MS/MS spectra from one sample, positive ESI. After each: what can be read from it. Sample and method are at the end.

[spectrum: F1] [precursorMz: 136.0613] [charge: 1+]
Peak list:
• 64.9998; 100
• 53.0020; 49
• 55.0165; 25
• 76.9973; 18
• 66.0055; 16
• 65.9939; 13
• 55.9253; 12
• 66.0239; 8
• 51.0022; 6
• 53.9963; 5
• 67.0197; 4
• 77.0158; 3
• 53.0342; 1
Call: The ion is C5H6N5+. This scan alone may not settle the call. Much of the strong signal is not assigned to this ion. Elutes at 0.8 min.

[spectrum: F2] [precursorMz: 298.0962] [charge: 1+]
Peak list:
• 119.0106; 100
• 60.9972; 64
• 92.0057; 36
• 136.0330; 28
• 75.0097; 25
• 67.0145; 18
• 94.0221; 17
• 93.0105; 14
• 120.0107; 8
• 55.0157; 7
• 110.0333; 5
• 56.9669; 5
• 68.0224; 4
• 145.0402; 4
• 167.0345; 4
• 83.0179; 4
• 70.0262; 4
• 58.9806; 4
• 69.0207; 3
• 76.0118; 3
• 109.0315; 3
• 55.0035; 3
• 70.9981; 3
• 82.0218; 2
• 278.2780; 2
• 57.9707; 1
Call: Likely 5'-methylthioadenosine, CSCC1OC(n2cnc3c(N)ncnc32)C(O)C1O (C11H15N5O3S, [M+H]+). Class: 5'-deoxyribonucleosides. This scan alone may not settle the call. Estimated probability 0.77. Elutes at 0.8 min.
Candidates for C11H15N5O3S [M+H]+, with the chance of each: 5'-methylthioadenosine, CSCC1OC(n2cnc3c(N)ncnc32)C(O)C1O: 77%; something else: 23%
Assigned peaks: 110.0333 C4H4N3O+; 120.0107 C3H6NO2S+; 145.0402 C8H5N2O+

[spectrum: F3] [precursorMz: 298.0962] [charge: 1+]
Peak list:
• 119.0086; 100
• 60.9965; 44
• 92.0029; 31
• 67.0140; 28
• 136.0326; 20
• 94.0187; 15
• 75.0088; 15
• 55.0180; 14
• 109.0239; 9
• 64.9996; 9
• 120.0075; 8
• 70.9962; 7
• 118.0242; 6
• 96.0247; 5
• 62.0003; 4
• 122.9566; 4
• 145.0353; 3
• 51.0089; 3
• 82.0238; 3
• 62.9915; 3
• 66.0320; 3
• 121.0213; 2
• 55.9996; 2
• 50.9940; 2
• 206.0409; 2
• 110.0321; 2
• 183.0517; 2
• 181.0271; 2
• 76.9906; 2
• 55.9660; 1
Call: The ion is C11H16N5O3S+. Class: 5'-deoxyribonucleosides. This scan alone may not settle the call. Estimated probability 0.98. Elutes at 0.8 min.
Assigned peaks: 55.0180 C3H3O+; 70.9962 C3H3S+; 75.0088 C2H3O3+

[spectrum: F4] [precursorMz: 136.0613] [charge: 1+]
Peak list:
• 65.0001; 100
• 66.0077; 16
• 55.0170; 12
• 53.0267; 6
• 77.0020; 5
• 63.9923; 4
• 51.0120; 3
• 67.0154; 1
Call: The ion is C5H6N5+. This scan alone may not settle the call. Much of the strong signal is not assigned to this ion. Elutes at 0.8 min.

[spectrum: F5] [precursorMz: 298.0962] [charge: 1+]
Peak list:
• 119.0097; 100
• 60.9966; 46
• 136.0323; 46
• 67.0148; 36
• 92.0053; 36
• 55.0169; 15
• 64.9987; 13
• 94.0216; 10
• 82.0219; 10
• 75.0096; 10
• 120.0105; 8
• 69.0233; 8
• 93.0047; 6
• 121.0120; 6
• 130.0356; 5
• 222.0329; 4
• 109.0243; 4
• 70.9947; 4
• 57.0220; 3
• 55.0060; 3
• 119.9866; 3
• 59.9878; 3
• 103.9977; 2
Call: Ion C11H16N5O3S+, likely [M+H]+ of C11H15N5O3S; structure open. This scan alone may not settle the call. Estimated probability 0.90. Elutes at 0.8 min.
Candidates for C11H15N5O3S [M+H]+, with the chance of each: 5'-methylthioadenosine, CSCC1OC(n2cnc3c(N)ncnc32)C(O)C1O: 48%; something else: 52%
Assigned peaks: 55.0169 C3H3O+; 222.0329 C9H8N3O2S+ loss of C2H8N2O

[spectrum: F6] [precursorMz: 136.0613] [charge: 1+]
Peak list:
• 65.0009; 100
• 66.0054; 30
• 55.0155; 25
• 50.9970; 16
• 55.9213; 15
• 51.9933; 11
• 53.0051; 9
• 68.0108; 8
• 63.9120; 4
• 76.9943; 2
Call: The ion is C5H6N5+. This scan alone may not settle the call. Much of the strong signal is not assigned to this ion. Elutes at 0.8 min.

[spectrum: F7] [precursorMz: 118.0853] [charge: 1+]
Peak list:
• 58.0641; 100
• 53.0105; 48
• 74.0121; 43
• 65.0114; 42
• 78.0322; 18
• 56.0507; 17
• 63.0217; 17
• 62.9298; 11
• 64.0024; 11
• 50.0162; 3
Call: Best ion formula, uncertain: C5H12NO2+. Much of the strong signal is not assigned to this ion. Elutes at 0.8 min.

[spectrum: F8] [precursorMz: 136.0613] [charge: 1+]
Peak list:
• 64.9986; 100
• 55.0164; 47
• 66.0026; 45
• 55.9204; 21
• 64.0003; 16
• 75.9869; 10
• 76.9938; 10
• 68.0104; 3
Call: The ion is C5H6N5+. This scan alone may not settle the call. Much of the strong signal is not assigned to this ion. Elutes at 0.8 min.

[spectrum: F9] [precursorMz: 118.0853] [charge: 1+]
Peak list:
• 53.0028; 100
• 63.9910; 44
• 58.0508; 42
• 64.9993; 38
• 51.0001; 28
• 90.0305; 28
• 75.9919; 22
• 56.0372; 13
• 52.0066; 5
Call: Best ion formula, uncertain: C5H12NO2+. This scan alone may not settle the call. Much of the strong signal is not assigned to this ion. Elutes at 0.8 min.

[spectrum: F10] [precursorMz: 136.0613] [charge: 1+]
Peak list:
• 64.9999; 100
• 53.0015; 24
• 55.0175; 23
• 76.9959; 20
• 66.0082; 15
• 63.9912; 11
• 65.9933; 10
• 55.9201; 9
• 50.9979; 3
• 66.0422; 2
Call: The ion is C5H6N5+. This scan alone may not settle the call. Much of the strong signal is not assigned to this ion. Elutes at 0.8 min.

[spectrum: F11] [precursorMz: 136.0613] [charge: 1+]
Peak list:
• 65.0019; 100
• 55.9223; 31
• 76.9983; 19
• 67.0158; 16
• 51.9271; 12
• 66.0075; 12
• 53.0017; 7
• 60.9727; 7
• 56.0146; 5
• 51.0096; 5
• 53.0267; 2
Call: The ion is C5H6N5+. This scan alone may not settle the call. Much of the strong signal is not assigned to this ion. Elutes at 0.8 min.

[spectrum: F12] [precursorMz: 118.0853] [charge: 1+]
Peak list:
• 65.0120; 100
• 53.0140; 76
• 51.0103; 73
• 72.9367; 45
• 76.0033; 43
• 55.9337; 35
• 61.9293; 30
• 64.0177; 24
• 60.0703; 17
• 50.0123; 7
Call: Best ion formula, uncertain: C5H12NO2+. Much of the strong signal is not assigned to this ion. Elutes at 0.8 min.

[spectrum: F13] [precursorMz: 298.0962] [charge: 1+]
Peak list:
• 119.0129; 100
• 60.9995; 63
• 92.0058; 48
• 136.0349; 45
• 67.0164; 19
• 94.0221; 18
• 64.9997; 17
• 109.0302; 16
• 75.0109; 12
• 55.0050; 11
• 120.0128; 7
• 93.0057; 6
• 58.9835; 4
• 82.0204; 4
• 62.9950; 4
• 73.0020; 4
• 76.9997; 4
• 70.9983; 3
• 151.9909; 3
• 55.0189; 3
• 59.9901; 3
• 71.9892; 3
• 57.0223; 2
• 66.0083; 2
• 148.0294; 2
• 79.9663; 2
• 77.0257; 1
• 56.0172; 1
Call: Likely 5'-methylthioadenosine, CSCC1OC(n2cnc3c(N)ncnc32)C(O)C1O (C11H15N5O3S, [M+H]+). Class: 5'-deoxyribonucleosides. This scan alone may not settle the call. Estimated probability 0.77. Elutes at 0.8 min.
Candidates for C11H15N5O3S [M+H]+, with the chance of each: 5'-methylthioadenosine, CSCC1OC(n2cnc3c(N)ncnc32)C(O)C1O: 77%; something else: 23%

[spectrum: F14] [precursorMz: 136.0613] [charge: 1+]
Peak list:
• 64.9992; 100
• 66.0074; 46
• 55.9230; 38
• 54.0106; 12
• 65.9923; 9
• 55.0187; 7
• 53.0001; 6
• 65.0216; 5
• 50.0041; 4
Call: The ion is C5H6N5+. This scan alone may not settle the call. Much of the strong signal is not assigned to this ion. Elutes at 0.8 min.

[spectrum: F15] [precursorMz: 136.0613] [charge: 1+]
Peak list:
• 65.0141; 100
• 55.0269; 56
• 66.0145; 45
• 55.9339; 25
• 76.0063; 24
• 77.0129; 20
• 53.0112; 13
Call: The ion is C5H6N5+. This scan alone may not settle the call. Estimated probability 0.98. Elutes at 0.8 min.
Assigned peaks: 65.0141 C3HN2+ loss of C2H5N3; 77.0129 C4HN2+ loss of CH5N3

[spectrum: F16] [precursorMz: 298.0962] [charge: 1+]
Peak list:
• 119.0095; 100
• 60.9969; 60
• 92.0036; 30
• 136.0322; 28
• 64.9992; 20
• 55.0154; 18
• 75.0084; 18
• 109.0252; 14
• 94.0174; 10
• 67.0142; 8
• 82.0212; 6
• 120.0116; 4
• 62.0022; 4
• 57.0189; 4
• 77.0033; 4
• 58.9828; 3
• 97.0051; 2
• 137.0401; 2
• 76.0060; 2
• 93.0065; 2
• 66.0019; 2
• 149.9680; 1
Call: Ion C11H16N5O3S+, likely [M+H]+ of C11H15N5O3S; structure open. Class: 5'-deoxyribonucleosides. This scan alone may not settle the call. Estimated probability 0.91. Elutes at 0.8 min.
Candidates for C11H15N5O3S [M+H]+, with the chance of each: 5'-methylthioadenosine, CSCC1OC(n2cnc3c(N)ncnc32)C(O)C1O: 48%; something else: 52%
Assigned peaks: 75.0084 C2H3O3+

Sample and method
Sample origin: Antarctic bacteria
Instrument: Agilent QTOF
Title: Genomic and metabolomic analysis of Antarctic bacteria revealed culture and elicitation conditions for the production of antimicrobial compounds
